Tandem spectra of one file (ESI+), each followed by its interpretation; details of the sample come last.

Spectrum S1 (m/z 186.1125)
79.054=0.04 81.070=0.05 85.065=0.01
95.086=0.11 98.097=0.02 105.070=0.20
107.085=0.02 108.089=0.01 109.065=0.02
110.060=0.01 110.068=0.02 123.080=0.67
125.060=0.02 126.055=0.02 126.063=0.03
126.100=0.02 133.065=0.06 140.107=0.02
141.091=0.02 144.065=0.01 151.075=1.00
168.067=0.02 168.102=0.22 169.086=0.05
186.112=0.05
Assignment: Composition C9H16NO3+; not identified further. This scan alone may not settle the call. (p = 0.98). RT 165 s.
Annotated peaks: 186.112 C9H16NO3+ precursor; 169.086 C9H13O3+ (NH3 lost); 168.102 C9H14NO2+ (H2O lost); 151.075 C9H11O2+ (H2O + NH3 lost); 133.065 C9H9O+ (2 H2O + NH3 lost); 105.070 C8H9+ (CH7NO3 lost); 95.086 C7H11+ (C2H5NO3 lost); 81.070 C6H9+ (C3H7NO3 lost)

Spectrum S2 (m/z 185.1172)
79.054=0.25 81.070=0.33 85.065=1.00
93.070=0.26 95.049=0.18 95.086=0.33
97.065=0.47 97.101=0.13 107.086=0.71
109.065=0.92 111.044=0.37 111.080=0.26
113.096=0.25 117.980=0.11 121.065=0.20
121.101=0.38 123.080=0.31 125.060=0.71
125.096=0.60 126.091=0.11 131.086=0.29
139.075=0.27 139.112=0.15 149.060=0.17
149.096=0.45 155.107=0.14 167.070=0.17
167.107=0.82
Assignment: C10H17O3+; most likely C10H16O3 as [M+H]+. No structure assigned. (p = 0.88). RT 113 s.
Annotated peaks: 167.107 C10H15O2+ (H2O lost); 155.107 C9H15O2+ (CH2O lost); 139.112 C9H15O+ (CH2O2 lost); 139.075 C8H11O2+ (C2H6O lost); 131.086 C10H11+ (3 H2O lost); 125.096 C8H13O+ (C2H4O2 lost); 125.060 C7H9O2+ (C3H8O lost); 121.065 C8H9O+ (C2H8O2 lost); 113.096 C7H13O+ (C3H4O2 lost); 111.080 C7H11O+ (C3H6O2 lost); 111.044 C6H7O2+ (C4H10O lost); 109.065 C7H9O+ (C3H8O2 lost); 107.086 C8H11+ (C2H6O3 lost); 97.101 C7H13+ (C3H4O3 lost); 97.065 C6H9O+ (C4H8O2 lost); 95.086 C7H11+ (C3H6O3 lost); 95.049 C6H7O+ (C4H10O2 lost); 93.070 C7H9+ (C3H8O3 lost); 85.065 C5H9O+ (C5H8O2 lost); 81.070 C6H9+ (C4H8O3 lost); 79.054 C6H7+ (C4H10O3 lost)
Candidates for C10H16O3 [M+H]+, with the chance of each: 3-isopropenyl-6-oxoheptanoic acid, C=C(C)C(CCC(C)=O)CC(=O)O, p=14%; not listed, p=86%

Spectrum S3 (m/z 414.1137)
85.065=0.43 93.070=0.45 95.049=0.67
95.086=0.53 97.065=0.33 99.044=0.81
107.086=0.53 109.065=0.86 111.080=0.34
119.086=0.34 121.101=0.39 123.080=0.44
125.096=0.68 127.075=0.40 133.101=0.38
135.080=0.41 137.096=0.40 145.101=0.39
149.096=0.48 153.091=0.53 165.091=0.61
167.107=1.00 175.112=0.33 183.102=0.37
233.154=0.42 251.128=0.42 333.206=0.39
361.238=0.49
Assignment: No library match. Tentative formulas, best first: C19H25ClNO5S+ 0.08. Fragments with one fitting formula: 167.107 C10H15O2+, 165.091 C10H13O2+, 153.091 C9H13O2+, 145.101 C11H13+, 137.096 C9H13O+, 135.080 C9H11O+, 127.075 C7H11O2+, 125.096 C8H13O+, 119.086 C9H11+, 111.080 C7H11O+, 109.065 C7H9O+, 107.086 C8H11+, 99.044 C5H7O2+, 97.065 C6H9O+, 95.086 C7H11+, 95.049 C6H7O+, 93.070 C7H9+, 85.065 C5H9O+. RT 438 s.

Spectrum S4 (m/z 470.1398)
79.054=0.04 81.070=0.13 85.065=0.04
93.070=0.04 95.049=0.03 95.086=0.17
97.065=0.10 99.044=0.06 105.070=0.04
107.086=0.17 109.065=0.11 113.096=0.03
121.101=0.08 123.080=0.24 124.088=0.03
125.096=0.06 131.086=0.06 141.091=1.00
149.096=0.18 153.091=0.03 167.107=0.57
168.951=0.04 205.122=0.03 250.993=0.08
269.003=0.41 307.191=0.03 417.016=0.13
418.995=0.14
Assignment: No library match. Tentative formulas, best first: C28H21FNO5+ 0.11. Fragments with one fitting formula: 167.107 C10H15O2+, 141.091 C8H13O2+, 131.086 C10H11+, 125.096 C8H13O+, 109.065 C7H9O+, 107.086 C8H11+, 99.044 C5H7O2+, 97.065 C6H9O+, 95.086 C7H11+, 81.070 C6H9+. RT 569 s.

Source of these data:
Source given for the study: environmental samples
MS platform: Q Exactive
Study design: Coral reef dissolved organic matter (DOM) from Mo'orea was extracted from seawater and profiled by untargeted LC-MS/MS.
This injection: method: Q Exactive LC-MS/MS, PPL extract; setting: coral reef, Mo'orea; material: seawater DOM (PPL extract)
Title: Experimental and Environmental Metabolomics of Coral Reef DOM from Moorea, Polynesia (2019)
